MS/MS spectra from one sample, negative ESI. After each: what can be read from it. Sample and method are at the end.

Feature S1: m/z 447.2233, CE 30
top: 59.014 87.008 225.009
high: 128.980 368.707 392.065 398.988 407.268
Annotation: Tentative composition C21H35O10-. Much of the strong signal is not assigned to this ion. Observed at 207 s.

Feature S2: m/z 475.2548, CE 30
top: 59.014 [C2H3O2-]
Annotation: Tentative composition C23H39O10-. A better scan would help confirm this. (p = 0.72) The spectrum may be mixed. Observed at 207 s.

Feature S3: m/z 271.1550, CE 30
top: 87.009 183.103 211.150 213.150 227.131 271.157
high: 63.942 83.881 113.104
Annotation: Tentative composition C14H23O5-. A better scan would help confirm this. The spectrum may be mixed. Observed at 207 s.

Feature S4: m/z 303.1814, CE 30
top: 59.014 [C2H3O2-]
high: 87.009 [C3H3O3-] 113.061 [C6H9O2- loss of C9H18O4]
mid: 65.021 73.029 [C3H5O2-] 94.909 119.075 125.955 140.137
Annotation: Tentative composition C15H27O6-. (p = 0.62) The spectrum may be mixed. Observed at 207 s.

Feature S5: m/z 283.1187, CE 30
top: 83.050 [C5H7O-] 113.061 [C6H9O2- loss of C8H10O4] 239.167
Annotation: Tentative composition C14H19O6-. (p = 0.68) The spectrum may be mixed. Observed at 208 s.

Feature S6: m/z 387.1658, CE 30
top: 59.014 [C2H3O2-]
high: 87.009 [C3H3O3-]
mid: 67.922 102.862 114.024 139.843 147.874 219.758
Annotation: Tentative composition C18H27O9-. (p = 0.68) The spectrum may be mixed. Observed at 208 s.

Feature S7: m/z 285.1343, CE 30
top: 59.014 [C2H3O2-] 267.198
high: 58.966 87.009 [C3H3O3- loss of C11H18O3] 143.107 [C8H15O2- loss of C6H6O4] 239.238 267.160
Annotation: Tentative composition C14H21O6-. A better scan would help confirm this. (p = 0.80) The spectrum may be mixed. Observed at 208 s.

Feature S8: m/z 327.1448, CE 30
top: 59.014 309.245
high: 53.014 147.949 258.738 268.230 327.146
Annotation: Tentative composition C16H23O7-. A better scan would help confirm this. The spectrum may be mixed. Observed at 208 s.

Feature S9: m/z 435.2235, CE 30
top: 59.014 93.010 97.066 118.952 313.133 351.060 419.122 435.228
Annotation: Tentative composition C20H35O10-. A better scan would help confirm this. The spectrum may be mixed. Observed at 209 s.

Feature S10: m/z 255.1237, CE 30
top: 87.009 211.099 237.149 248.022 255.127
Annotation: The ion is C13H19O5-. A better scan would help confirm this. The spectrum may be mixed. Observed at 209 s.

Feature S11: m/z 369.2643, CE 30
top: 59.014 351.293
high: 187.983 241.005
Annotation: Tentative composition C21H37O5-. The spectrum may be mixed. Observed at 209 s.

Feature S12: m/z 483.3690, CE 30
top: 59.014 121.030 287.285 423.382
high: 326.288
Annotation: Tentative composition C28H51O6-. Another ion of the same compound would help confirm this. The spectrum may be mixed. Observed at 209 s.

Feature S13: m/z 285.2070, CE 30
top: 59.014 [C2H3O2-] 285.208 [C16H29O4- precursor]
high: 87.009 [C3H3O3- loss of C13H26O]
mid: 54.005 143.108 [C8H15O2- loss of C8H14O2] 267.195
Annotation: Ion C16H29O4-, likely [M-H]- of C16H30O4; structure open. (p = 0.73) The spectrum may be mixed. Observed at 210 s.

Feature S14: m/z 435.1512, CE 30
top: 435.152 [C18H27O12- precursor]
mid: 59.014 [C2H3O2-]
low: 113.061 [C6H9O2-] 204.009 211.062 [C10H11O5-]
Annotation: Tentative composition C18H27O12-. A better scan would help confirm this. (p = 0.71) The spectrum may be mixed. Observed at 210 s.

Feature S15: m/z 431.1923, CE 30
top: 59.014 [C2H3O2-]
high: 87.009 [C3H3O3-] 143.073 240.078 413.013
mid: 107.139
Annotation: The ion is C20H31O10-. A better scan would help confirm this. (p = 0.91) The spectrum may be mixed. Observed at 210 s.

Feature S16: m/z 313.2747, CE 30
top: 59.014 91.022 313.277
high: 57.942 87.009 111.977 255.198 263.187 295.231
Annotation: Unassigned. The spectrum may be mixed. Observed at 210 s.

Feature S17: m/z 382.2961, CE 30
top: 59.014 [C2H3O2-]
mid: 51.344 52.927 56.632 70.319 70.998 146.600 160.497 162.483 205.440 248.561 362.476
Annotation: The ion is C22H40NO4-. (p = 0.95). Observed at 210 s.

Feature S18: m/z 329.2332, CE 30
top: 59.014 [C2H3O2-]
high: 87.009 [C3H3O3-] 143.072 [C7H11O3- loss of C11H22O2] 295.228
Annotation: The ion is C18H33O5-. A better scan would help confirm this. (p = 0.97) The spectrum may be mixed. Observed at 210 s.

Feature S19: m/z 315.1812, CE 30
top: 59.014 [C2H3O2-]
high: 87.009 [C3H3O3-] 297.245 315.182 [C16H27O6- precursor]
Annotation: Tentative composition C16H27O6-. (p = 0.65) The spectrum may be mixed. Observed at 210 s.

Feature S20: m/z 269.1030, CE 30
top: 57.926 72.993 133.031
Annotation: Tentative composition C13H17O6-. A better scan would help confirm this. The spectrum may be mixed. Observed at 210 s.

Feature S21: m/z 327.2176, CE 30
top: 59.014 [C2H3O2-]
high: 89.959 129.057 [C6H9O3- loss of C12H22O2] 204.146 309.244
Annotation: Tentative composition C18H31O5-. (p = 0.76) The spectrum may be mixed. Observed at 210 s.

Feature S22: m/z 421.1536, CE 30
top: 59.014 [C2H3O2-] 361.132 [C16H25O7S- loss of C2H4O2]
Annotation: Tentative composition C18H29O9S-. (p = 0.54). Observed at 211 s.

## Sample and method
Sample origin: Caenorhabditis elegans
MS platform: Thermo Orbitrap ID-X Tribrid
Preparation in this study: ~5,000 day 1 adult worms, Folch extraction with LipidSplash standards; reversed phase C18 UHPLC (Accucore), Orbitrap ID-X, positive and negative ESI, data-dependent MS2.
Time: day 1 adult
Method: negative mode lipidomics, C18
Medium: NGM plates with OP50, 51 mM NaCl
Genotype: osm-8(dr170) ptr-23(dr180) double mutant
Material: whole worms (day 1 adults)
Study: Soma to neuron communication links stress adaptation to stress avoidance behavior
